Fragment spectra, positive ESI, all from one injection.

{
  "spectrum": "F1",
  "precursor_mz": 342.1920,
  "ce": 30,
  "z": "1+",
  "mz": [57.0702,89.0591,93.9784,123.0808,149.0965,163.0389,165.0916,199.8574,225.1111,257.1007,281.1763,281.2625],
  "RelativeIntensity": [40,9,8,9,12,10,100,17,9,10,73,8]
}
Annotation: Likely formula C17H24O6 ([M+NH4]+, ion C17H28NO6+). (p = 0.82). It comes off at 83 s.
Peak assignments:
57.0702: C4H9+
89.0591: C4H9O2+
123.0808: C8H11O+
149.0965: C10H13O+ (C7H15NO5 lost)
163.0389: C9H7O3+ (C8H21NO3 lost)
165.0916: C10H13O2+ (C7H15NO4 lost)
281.1763: C16H25O4+ (CH3NO2 lost)

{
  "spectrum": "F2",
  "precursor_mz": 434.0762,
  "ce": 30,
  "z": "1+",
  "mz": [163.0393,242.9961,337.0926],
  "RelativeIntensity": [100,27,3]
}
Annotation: Likely formula C16H16O11S ([M+NH4]+, ion C16H20NO11S+). (p = 0.95). It comes off at 79 s.
Peak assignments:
163.0393: C9H7O3+
242.9961: C9H7O6S+ (C7H13NO5 lost)

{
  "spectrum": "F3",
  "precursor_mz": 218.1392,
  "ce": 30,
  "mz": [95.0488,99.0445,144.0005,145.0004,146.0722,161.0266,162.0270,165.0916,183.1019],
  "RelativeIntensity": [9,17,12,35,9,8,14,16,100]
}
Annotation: Tentative composition C10H20NO4+. This spectrum alone may not be enough to confirm it. (p = 0.83). It comes off at 71 s.
Peak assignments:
95.0488: C6H7O+ (C4H13NO3 lost)
99.0445: C5H7O2+ (C5H13NO2 lost)
165.0916: C10H13O2+ (2 H2O + NH3 lost)
183.1019: C10H15O3+ (H2O + NH3 lost)
Structure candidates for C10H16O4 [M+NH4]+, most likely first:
6,9-dioxo-decanoic acid, CC(=O)CCC(=O)CCCCC(=O)O: 0.32
not listed: 0.68

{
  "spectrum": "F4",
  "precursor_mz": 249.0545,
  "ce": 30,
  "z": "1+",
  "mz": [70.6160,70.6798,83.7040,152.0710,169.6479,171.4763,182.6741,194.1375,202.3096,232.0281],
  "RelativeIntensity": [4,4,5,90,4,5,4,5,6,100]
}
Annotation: Tentatively Paracetamol sulfate, CC(=O)Nc1ccc(OS(=O)(=O)O)cc1 or a related isomer (C8H9NO5S, [M+NH4]+). (p = 0.52). It comes off at 99 s.
Peak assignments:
152.0710: C8H10NO2+ (H3NO3S lost)
232.0281: C8H10NO5S+ (NH3 lost)
Structure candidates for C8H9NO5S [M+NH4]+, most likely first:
Paracetamol sulfate, CC(=O)Nc1ccc(OS(=O)(=O)O)cc1: 0.41
not listed: 0.59

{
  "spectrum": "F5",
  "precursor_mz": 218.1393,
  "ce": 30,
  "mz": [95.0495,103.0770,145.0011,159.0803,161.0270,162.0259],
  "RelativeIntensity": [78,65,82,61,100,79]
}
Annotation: Tentative composition C10H20NO4+. Some main peaks are unassigned, so the spectrum may be mixed. It comes off at 96 s.

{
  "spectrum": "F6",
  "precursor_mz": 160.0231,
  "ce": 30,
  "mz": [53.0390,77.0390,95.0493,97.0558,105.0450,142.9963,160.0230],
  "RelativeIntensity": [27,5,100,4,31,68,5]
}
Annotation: Losses from the precursor: NH3 to 142.9963. Low-mass fragments fit 105.0450 C6H5N2+. It comes off at 78 s.

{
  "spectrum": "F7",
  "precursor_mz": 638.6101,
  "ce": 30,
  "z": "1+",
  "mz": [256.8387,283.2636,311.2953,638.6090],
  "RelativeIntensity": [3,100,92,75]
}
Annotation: The ion is C40H80NO4+. This scan alone may not settle the call. (p = 0.93). It comes off at 95 s.
Peak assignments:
283.2636: C18H35O2+
311.2953: C20H39O2+
638.6090: precursor

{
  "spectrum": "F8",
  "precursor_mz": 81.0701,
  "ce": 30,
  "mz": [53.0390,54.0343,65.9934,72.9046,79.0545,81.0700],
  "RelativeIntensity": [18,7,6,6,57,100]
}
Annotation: The ion is C6H9+. May be an in-source fragment. It comes off at 80 s.

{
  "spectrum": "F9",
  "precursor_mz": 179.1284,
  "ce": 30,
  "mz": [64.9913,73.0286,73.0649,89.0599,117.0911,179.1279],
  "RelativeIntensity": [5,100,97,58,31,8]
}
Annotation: Tentatively 2-[2-(2-Ethoxyethoxy)ethoxy]ethanol, CCOCCOCCOCCO (C8H18O4, [M+H]+). Class: Organooxygen compounds. (p = 0.60). It comes off at 74 s.
Peak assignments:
73.0286: C3H5O2+ (C5H14O2 lost)
73.0649: C4H9O+ (C4H10O3 lost)
89.0599: C4H9O2+ (C4H10O2 lost)
117.0911: C6H13O2+ (C2H6O2 lost)
179.1279: precursor
Structure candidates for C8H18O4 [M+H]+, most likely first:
2-[2-(2-Ethoxyethoxy)ethoxy]ethanol, CCOCCOCCOCCO: 0.60
not listed: 0.40

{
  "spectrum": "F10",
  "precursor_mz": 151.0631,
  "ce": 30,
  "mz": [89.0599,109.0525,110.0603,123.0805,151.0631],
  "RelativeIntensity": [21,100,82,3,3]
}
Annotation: Losses from the precursor: C2H2O to 109.0525. Low-mass fragments fit 110.0603 C6H8NO+. The spectrum may be mixed. It comes off at 83 s.

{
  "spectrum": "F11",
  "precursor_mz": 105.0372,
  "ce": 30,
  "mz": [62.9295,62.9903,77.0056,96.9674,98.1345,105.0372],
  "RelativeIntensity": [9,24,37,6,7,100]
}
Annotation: Likely formula C4H8OS ([M+H]+, ion C4H9OS+). (p = 0.71). It comes off at 142 s.
Peak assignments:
62.9903: CH3OS+ (C3H6 lost)
77.0056: C2H5OS+ (C2H4 lost)
105.0372: precursor
Structure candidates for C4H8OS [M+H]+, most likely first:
S-Ethyl ethanethioate, CCSC(C)=O: 0.35
1-ethoxyethenethiol, C=C(S)OCC: 0.09
tetrahydrothiophene 1-oxide, O=S1CCCC1: 0.04
not listed: 0.52

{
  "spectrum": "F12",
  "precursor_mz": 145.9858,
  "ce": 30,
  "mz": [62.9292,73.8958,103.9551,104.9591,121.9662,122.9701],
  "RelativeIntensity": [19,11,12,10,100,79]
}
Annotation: Reads as inorganic or metal-containing ion. (p = 0.80). It comes off at 171 s.

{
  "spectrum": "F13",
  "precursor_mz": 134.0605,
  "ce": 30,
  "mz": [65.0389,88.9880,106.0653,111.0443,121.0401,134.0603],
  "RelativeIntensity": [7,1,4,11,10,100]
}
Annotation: The ion is C8H8NO+. It comes off at 83 s.

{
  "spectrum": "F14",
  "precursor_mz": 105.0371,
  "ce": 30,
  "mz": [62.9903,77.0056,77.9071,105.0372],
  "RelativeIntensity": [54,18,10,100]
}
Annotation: Likely formula C4H8OS ([M+H]+, ion C4H9OS+). (p = 0.81). It comes off at 82 s.
Peak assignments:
62.9903: CH3OS+ (C3H6 lost)
77.0056: C2H5OS+ (C2H4 lost)
105.0372: precursor
Structure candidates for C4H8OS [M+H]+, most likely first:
tetrahydrothiophene 1-oxide, O=S1CCCC1: 0.33
not listed: 0.67

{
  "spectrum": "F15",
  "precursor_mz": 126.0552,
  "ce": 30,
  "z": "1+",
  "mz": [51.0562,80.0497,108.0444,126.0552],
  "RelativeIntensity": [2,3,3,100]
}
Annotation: Likely formula C6H7NO2 ([M+H]+, ion C6H8NO2+). (p = 0.77). It comes off at 129 s.
Peak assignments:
80.0497: C5H6N+ (CH2O2 lost)
108.0444: C6H6NO+ (H2O lost)
126.0552: precursor

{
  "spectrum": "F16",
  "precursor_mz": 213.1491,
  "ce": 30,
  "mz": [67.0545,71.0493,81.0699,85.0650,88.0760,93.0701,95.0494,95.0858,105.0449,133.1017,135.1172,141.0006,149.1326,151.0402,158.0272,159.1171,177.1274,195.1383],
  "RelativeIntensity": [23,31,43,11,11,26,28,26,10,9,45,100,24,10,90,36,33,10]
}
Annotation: Likely formula C12H20O3 ([M+H]+, ion C12H21O3+). (p = 0.71). It comes off at 148 s.
Peak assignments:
67.0545: C5H7+ (C7H14O3 lost)
71.0493: C4H7O+ (C8H14O2 lost)
81.0699: C6H9+ (C6H12O3 lost)
85.0650: C5H9O+ (C7H12O2 lost)
93.0701: C7H9+ (C5H12O3 lost)
95.0494: C6H7O+ (C6H14O2 lost)
95.0858: C7H11+ (C5H10O3 lost)
133.1017: C10H13+ (C2H8O3 lost)
135.1172: C10H15+ (C2H6O3 lost)
149.1326: C11H17+ (CH2O2 + H2O lost)
159.1171: C12H15+ (3 H2O lost)
177.1274: C12H17O+ (2 H2O lost)
195.1383: C12H19O2+ (H2O lost)

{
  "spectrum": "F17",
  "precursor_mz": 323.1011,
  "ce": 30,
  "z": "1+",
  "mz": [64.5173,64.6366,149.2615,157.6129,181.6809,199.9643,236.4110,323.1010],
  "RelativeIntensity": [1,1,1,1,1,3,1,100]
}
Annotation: The ion is C16H16N2NaO4+. This ion alone may not settle the call. It comes off at 116 s.

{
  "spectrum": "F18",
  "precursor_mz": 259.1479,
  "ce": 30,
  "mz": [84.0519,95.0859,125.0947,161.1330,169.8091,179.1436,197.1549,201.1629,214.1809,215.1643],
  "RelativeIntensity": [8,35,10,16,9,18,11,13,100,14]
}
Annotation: Low-mass fragments fit 95.0859 C7H11+. The spectrum may be mixed. It comes off at 69 s.

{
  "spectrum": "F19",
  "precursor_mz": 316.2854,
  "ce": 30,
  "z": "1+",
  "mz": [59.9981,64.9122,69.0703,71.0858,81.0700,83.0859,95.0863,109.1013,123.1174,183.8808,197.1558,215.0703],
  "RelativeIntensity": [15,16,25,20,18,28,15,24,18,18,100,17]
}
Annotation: The ion is C18H38NO3+. It comes off at 79 s.

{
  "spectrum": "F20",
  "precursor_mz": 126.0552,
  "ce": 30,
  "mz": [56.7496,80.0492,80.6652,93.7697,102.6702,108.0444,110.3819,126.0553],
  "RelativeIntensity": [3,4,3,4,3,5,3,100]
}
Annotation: Likely formula C6H7NO2 ([M+H]+, ion C6H8NO2+). It comes off at 140 s.

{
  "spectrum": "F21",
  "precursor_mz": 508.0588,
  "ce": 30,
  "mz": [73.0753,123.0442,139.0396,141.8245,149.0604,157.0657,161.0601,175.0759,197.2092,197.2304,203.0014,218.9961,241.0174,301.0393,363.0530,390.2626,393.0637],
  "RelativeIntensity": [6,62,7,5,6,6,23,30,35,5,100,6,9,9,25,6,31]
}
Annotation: Low-mass fragments fit 139.0396 C7H7O3+, 123.0442 C7H7O2+. It comes off at 86 s.

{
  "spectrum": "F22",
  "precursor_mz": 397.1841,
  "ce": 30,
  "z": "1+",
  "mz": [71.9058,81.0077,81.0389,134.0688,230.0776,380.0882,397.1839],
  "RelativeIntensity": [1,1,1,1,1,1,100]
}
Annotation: The ion is C18H30NaO8+. This ion alone may not settle the call. It comes off at 148 s.

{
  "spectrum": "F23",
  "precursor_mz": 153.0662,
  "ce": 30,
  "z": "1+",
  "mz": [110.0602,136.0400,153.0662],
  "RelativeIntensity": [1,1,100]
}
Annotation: Likely formula C7H8N2O2 ([M+H]+, ion C7H9N2O2+). This scan alone may not settle the call. (p = 0.87). It comes off at 140 s.
Peak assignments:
110.0602: C6H8NO+ (HNCO lost)
136.0400: C7H6NO2+ (NH3 lost)
153.0662: precursor
Structure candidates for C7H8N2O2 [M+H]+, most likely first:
N1-Methyl-2-pyridone-5-carboxamide, Cn1cc(C(N)=O)ccc1=O: 0.43
4a,5,6,7-tetrahydrocyclopenta[d]pyrimidine-2,4-dione, O=C1N=C2CCCC2C(=O)N1: 0.14
3-Hydroxyphenylurea, NC(=O)Nc1cccc(O)c1: 0.03
not listed: 0.40

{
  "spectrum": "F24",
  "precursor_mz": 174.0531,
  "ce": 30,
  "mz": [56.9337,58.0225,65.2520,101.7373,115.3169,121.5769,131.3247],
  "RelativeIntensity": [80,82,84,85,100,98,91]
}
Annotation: The ion is C8H9NNaO2+. This ion alone may not settle the call. It comes off at 84 s.

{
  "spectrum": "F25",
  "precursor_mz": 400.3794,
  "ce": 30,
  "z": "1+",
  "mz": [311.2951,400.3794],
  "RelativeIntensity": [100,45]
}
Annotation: Tentative composition C24H50NO3+. (p = 0.89). It comes off at 127 s.
Peak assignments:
311.2951: C20H39O2+ (C4H11NO lost)
400.3794: precursor

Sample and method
Species: Homo sapiens
Instrument: Thermo Q Exactive Plus Orbitrap
Method: HILIC, positive mode
Material: jejunum lumen supernatant
Time: time point 5
Sample: factor: Time point 5
Study: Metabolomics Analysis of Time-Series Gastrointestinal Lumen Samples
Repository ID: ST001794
